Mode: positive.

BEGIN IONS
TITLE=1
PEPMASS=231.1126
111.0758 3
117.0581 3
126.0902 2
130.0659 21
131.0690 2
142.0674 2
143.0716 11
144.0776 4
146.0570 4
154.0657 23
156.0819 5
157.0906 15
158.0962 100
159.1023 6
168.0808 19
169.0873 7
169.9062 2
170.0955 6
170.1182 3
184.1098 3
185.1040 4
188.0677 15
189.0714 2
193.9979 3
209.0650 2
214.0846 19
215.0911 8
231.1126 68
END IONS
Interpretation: [M+H]+ of C13H14N2O2, probably Tetrahydroharman-3-carboxylic acid, CC1NC(C(=O)O)Cc2c1[nH]c1ccccc21. Likely class: Harmala alkaloids. A better scan would help confirm this. (p = 0.80). tR 2.3 min.
Peak formulas, by exact mass: 154.0657 = C11H8N+ | 158.0962 = C11H12N+ | 168.0808 = C12H10N+ | 170.0955 = C12H12N+ | 231.1126 = C13H15N2O2+ (precursor)
Candidates for C13H14N2O2 [M+H]+, with the chance of each: Tetrahydroharman-3-carboxylic acid, CC1NC(C(=O)O)Cc2c1[nH]c1ccccc21, p=80% | something else, p=20%

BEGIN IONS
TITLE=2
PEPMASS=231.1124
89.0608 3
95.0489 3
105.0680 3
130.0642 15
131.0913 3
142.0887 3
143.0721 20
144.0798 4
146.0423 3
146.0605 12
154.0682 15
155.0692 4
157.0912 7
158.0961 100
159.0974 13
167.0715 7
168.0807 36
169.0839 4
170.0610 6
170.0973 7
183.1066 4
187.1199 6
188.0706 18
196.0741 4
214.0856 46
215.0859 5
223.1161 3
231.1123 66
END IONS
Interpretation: [M+H]+ of C13H14N2O2, probably Tetrahydroharman-3-carboxylic acid, CC1NC(C(=O)O)Cc2c1[nH]c1ccccc21. Likely class: Harmala alkaloids. (p = 0.71). tR 2.4 min.
Peak formulas, by exact mass: 130.0642 = C9H8N+ indolylmethyl (quinolinium) | 143.0721 = C10H9N+• | 144.0798 = C10H10N+ | 146.0605 = C9H8NO+ | 158.0961 = C11H12N+ | 168.0807 = C12H10N+ | 188.0706 = C11H10NO2+ | 214.0856 = C13H12NO2+ | 231.1123 = C13H15N2O2+ (precursor)
Candidates for C13H14N2O2 [M+H]+, with the chance of each: Tetrahydroharman-3-carboxylic acid, CC1NC(C(=O)O)Cc2c1[nH]c1ccccc21, p=71% | CC1c2c([nH]c3ccccc23)CNC1C(=O)O, p=4% | something else, p=25%

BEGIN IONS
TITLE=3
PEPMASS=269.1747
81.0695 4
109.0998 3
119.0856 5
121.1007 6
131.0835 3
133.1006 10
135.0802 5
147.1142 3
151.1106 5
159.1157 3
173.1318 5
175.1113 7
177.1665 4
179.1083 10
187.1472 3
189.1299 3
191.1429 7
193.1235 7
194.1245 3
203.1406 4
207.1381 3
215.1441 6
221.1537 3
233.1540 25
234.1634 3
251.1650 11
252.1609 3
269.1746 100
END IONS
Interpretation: Ion C15H25O4+, likely [M+H]+ of C15H24O4; structure open. (p = 0.85). tR 2.4 min.
Peak formulas, by exact mass: 81.0695 = C6H9+ | 119.0856 = C9H11+ | 121.1007 = C9H13+ | 133.1006 = C10H13+ | 135.0802 = C9H11O+ | 151.1106 = C10H15O+ | 159.1157 = C12H15+ | 173.1318 = C13H17+ | 175.1113 = C12H15O+ | 187.1472 = C14H19+ | 191.1429 = C13H19O+ | 207.1381 = C13H19O2+ | 221.1537 = C14H21O2+ | 233.1540 = C15H21O2+ | 269.1746 = C15H25O4+ (precursor)
Candidates for C15H24O4 [M+H]+, with the chance of each: Deoxydihydro-artemisinin, CC1CCC2C(C)C(O)OC3OC4(C)CCC1C32O4, p=10% | CC1CCC2C(C)COC3OC4(C)CCC1C32OO4, p=3% | something else, p=87%

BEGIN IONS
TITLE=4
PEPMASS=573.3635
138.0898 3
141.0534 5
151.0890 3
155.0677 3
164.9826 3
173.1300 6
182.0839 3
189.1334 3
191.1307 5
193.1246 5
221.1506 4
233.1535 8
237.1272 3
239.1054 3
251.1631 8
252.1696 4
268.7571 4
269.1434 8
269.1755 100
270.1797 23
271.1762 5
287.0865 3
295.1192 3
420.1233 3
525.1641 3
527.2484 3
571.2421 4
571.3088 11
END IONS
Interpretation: Composition C30H53O10+; not identified further. A better scan would help confirm this. tR 2.4 min.

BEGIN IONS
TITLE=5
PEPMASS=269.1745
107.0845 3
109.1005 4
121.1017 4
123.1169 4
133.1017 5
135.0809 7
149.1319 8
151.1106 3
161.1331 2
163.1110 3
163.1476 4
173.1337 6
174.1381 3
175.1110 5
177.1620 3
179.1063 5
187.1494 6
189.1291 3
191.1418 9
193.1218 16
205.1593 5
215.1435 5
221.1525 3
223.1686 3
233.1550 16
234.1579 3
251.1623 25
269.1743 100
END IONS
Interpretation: Ion C15H25O4+, likely [M+H]+ of C15H24O4; structure open. (p = 0.85). tR 2.4 min.
Peak formulas, by exact mass: 107.0845 = C8H11+ | 109.1005 = C8H13+ | 121.1017 = C9H13+ | 123.1169 = C9H15+ | 133.1017 = C10H13+ | 135.0809 = C9H11O+ | 149.1319 = C11H17+ | 151.1106 = C10H15O+ | 161.1331 = C12H17+ | 163.1110 = C11H15O+ | 163.1476 = C12H19+ | 175.1110 = C12H15O+ | 179.1063 = C11H15O2+ | 191.1418 = C13H19O+ | 193.1218 = C12H17O2+ | 215.1435 = C15H19O+ | 221.1525 = C14H21O2+ | 223.1686 = C14H23O2+ | 269.1743 = C15H25O4+ (precursor)
Candidates for C15H24O4 [M+H]+, with the chance of each: Deoxydihydro-artemisinin, CC1CCC2C(C)C(O)OC3OC4(C)CCC1C32O4, p=10% | CC1CCC2C(C)COC3OC4(C)CCC1C32OO4, p=3% | something else, p=87%

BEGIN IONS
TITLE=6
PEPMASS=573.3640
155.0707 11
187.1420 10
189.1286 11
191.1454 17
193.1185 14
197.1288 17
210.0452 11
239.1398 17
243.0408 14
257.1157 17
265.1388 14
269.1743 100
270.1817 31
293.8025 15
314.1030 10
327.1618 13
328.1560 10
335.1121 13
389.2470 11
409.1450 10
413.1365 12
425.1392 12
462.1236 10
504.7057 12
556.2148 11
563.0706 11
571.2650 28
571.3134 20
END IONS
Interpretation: Composition C30H53O10+; not identified further. A better scan would help confirm this. Some main peaks are unassigned, so the spectrum may be mixed. tR 2.4 min.

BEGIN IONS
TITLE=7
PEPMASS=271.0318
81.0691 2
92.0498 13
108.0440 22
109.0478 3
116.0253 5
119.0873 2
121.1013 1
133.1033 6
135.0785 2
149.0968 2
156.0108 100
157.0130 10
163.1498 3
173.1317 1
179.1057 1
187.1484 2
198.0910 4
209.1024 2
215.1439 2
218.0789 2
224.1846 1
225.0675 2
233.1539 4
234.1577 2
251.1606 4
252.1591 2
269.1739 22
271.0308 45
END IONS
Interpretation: Tentatively sulfamethizole, Cc1nnc(NS(=O)(=O)c2ccc(N)cc2)s1 (C9H10N4O2S2, [M+H]+). Likely class: Benzene and substituted derivatives. A better scan would help confirm this. (p = 0.62). tR 2.4 min.
Peak formulas, by exact mass: 92.0498 = C6H6N+ | 108.0440 = C6H6NO+ | 156.0108 = C6H6NO2S+ | 271.0308 = C9H11N4O2S2+ (precursor)
Candidates for C9H10N4O2S2 [M+H]+, with the chance of each: sulfamethizole, Cc1nnc(NS(=O)(=O)c2ccc(N)cc2)s1, p=62% | something else, p=38%

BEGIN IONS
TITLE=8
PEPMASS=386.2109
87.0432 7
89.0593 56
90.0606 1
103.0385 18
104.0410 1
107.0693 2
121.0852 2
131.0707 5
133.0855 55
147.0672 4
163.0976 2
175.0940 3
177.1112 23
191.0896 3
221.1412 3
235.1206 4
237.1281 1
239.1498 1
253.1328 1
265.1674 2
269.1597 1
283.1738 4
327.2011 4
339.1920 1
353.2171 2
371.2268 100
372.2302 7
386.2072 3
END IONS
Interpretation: Probably not a sample metabolite as such: magnesium adduct ion, MgC13H34N2O9+. (p = 0.74). tR 2.5 min.

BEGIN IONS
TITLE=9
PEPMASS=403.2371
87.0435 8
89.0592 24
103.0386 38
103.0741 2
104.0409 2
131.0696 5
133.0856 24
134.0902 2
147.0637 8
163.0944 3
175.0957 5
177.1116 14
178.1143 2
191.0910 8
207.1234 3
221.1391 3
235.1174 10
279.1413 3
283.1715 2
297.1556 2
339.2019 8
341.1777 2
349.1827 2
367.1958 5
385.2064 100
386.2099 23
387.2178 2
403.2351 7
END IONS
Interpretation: Probably not a sample metabolite as such: magnesium adduct ion, MgC14H36N4O6Na+. (p = 0.73). tR 2.5 min.

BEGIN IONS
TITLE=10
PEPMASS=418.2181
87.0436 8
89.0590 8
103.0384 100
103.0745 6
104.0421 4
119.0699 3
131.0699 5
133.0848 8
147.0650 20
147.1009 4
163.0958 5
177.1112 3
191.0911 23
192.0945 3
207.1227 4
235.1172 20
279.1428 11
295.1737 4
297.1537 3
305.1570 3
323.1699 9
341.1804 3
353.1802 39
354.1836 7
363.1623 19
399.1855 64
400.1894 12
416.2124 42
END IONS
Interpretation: By mass alone: 147.0650 C6H11O4+, 103.0384 C4H7O3+, 89.0590 C4H9O2+, 87.0436 C4H7O2+. tR 2.5 min.

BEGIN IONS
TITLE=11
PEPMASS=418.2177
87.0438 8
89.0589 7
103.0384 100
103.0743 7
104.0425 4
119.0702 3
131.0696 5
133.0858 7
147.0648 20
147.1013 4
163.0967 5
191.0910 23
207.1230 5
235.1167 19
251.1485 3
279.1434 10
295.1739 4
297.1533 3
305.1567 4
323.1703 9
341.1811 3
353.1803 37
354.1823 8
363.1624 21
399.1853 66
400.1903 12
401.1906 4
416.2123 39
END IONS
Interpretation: By mass alone: 133.0858 C6H13O3+, 103.0384 C4H7O3+, 89.0589 C4H9O2+, 87.0438 C4H7O2+. tR 2.5 min.

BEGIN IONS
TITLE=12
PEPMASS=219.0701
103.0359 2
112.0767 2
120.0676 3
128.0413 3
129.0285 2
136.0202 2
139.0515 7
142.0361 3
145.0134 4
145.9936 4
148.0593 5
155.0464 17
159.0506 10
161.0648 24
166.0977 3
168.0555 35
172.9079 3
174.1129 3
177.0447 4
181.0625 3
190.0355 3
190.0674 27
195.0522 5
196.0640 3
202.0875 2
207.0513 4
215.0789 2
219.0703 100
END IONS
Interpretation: Unknown. tR 2.5 min.

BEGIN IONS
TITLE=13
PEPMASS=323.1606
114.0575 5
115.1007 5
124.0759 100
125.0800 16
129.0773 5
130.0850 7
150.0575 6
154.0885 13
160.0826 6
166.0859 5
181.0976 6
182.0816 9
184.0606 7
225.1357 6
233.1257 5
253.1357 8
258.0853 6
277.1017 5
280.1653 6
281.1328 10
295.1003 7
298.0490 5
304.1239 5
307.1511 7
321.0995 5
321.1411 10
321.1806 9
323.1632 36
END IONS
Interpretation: Tentative composition C16H23N2O5+. A better scan would help confirm this. (p = 0.78). tR 2.5 min.
Peak formulas, by exact mass: 124.0759 = C7H10NO+ | 130.0850 = C6H12NO2+ | 166.0859 = C9H12NO2+ | 181.0976 = C9H13N2O2+ | 182.0816 = C9H12NO3+ | 184.0606 = C8H10NO4+ | 323.1632 = C16H23N2O5+ (precursor)

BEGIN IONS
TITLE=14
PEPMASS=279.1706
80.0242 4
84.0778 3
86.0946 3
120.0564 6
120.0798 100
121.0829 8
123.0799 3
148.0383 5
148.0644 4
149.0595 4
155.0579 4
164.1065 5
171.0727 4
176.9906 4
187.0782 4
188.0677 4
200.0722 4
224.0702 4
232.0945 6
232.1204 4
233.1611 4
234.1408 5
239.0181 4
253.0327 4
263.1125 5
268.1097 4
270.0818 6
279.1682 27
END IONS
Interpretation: [M+H]+ of C15H22N2O3; a weak lead is Phenylalanylisoleucine, CCC(C)C(NC(=O)C(N)Cc1ccccc1)C(=O)O or something close to it. Likely class: Carboxylic acids and derivatives. (p = 0.56). tR 2.5 min.
Peak formulas, by exact mass: 120.0798 = C8H10N+ | 148.0383 = C8H6NO2+ | 164.1065 = C10H14NO+ | 279.1682 = C15H23N2O3+ (precursor)

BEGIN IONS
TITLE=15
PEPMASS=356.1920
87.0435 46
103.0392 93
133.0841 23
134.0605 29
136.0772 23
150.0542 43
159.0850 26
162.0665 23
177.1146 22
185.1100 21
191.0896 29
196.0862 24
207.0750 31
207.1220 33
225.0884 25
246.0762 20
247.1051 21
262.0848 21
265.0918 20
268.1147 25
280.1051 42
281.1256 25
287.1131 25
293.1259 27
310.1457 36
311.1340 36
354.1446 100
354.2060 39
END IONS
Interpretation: Losses from the precursor: C2H7N to 311.1340. By mass alone: 103.0392 C4H7O3+, 87.0435 C4H7O2+. tR 2.5 min.

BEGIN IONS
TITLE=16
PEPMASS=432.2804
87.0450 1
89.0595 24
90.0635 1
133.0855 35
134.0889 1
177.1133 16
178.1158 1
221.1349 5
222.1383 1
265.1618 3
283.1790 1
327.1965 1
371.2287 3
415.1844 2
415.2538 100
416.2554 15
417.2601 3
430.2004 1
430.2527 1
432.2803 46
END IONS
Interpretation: Tentatively Nonaethylene glycol, OCCOCCOCCOCCOCCOCCOCCOCCOCCO (C18H38O10, [M+NH4]+). Another ion of the same compound would help confirm this. (p = 0.56). tR 2.6 min.
Peak formulas, by exact mass: 89.0595 = C4H9O2+ | 133.0855 = C6H13O3+ | 415.2538 = C18H39O10+ | 432.2803 = C18H42NO10+ (precursor)

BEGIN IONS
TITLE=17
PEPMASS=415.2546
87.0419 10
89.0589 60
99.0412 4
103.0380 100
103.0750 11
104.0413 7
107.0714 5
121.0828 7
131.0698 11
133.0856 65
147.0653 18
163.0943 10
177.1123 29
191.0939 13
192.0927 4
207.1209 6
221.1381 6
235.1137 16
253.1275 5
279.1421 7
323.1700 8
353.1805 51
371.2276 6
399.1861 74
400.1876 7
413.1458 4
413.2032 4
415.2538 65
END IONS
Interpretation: [M+H]+ of C18H38O10, probably Nonaethylene glycol, OCCOCCOCCOCCOCCOCCOCCOCCOCCO. Likely class: Organooxygen compounds. A better scan would help confirm this. (p = 0.86). tR 2.6 min.
Peak formulas, by exact mass: 89.0589 = C4H9O2+ (piece *CCOCCO) | 103.0380 = C4H7O3+ | 103.0750 = C5H11O2+ | 131.0698 = C6H11O3+ | 133.0856 = C6H13O3+ (piece *CCOCCOCCO) | 147.0653 = C6H11O4+ | 177.1123 = C8H17O4+ (piece *CCOCCOCCOCCO) | 221.1381 = C10H21O5+ (piece *CCOCCOCCOCCOCCO) | 253.1275 = C10H21O7+ | 353.1805 = C15H29O9+ | 371.2276 = C16H35O9+ | 415.2538 = C18H39O10+ (precursor)
Candidates for C18H38O10 [M+H]+, with the chance of each: Nonaethylene glycol, OCCOCCOCCOCCOCCOCCOCCOCCOCCO, p=86% | something else, p=14%

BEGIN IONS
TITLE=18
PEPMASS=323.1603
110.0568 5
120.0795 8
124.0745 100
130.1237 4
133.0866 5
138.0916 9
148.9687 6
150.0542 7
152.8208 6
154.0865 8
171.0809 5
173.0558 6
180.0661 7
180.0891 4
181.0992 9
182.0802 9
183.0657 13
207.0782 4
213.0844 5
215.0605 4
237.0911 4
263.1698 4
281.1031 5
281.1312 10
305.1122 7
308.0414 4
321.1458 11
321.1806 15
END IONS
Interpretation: Tentative composition C16H23N2O5+. A better scan would help confirm this. (p = 0.79). tR 2.6 min.
Peak formulas, by exact mass: 124.0745 = C7H10NO+ | 133.0866 = C6H13O3+ | 138.0916 = C8H12NO+ | 150.0542 = C8H8NO2+ | 154.0865 = C8H12NO2+ | 171.0809 = C12H11O+ | 173.0558 = C6H9N2O4+ | 180.0661 = C9H10NO3+ | 182.0802 = C9H12NO3+ | 183.0657 = C9H11O4+

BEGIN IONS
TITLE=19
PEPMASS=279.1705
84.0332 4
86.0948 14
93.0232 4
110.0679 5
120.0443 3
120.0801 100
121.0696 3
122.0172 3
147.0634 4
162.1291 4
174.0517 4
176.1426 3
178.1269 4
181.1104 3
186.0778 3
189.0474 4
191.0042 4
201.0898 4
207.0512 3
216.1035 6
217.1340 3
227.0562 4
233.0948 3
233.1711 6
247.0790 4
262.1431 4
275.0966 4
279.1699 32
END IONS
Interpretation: [M+H]+ of C15H22N2O3; a weak lead is H-Phe-Leu-OH, CC(C)CC(NC(=O)C(N)Cc1ccccc1)C(=O)O or something close to it. Likely class: Carboxylic acids and derivatives. (p = 0.56). tR 2.6 min.
Peak formulas, by exact mass: 120.0801 = C8H10N+ | 201.0898 = C13H13O2+ | 279.1699 = C15H23N2O3+ (precursor)

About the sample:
Sample origin: Homo sapiens
Mass spectrometer: maXis
Study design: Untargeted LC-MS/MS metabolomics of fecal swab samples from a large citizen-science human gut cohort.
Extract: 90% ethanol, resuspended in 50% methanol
Material: feces
Dataset: AmericanGut3K dataset
